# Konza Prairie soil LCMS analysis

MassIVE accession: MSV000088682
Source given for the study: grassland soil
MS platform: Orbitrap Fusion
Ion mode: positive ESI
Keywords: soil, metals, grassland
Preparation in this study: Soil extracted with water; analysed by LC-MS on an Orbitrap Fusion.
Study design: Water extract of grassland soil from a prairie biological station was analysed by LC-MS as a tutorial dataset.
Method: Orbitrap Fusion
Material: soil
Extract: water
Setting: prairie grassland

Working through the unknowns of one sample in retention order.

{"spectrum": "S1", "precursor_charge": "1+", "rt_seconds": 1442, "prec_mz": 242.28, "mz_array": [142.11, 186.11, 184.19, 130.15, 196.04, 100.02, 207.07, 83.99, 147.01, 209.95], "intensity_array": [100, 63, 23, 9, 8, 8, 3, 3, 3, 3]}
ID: Tentative composition C16H36N+.

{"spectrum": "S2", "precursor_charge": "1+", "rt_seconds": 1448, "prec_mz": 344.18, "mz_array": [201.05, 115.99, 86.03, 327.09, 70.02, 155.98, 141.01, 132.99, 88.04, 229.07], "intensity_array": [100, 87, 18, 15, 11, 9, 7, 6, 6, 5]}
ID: Tentative composition C21H24F2NO+.

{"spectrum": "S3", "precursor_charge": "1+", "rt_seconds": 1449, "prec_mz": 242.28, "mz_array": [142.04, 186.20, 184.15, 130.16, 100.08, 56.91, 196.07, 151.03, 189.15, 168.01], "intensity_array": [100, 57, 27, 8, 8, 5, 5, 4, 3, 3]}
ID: Tentative composition C16H36N+.
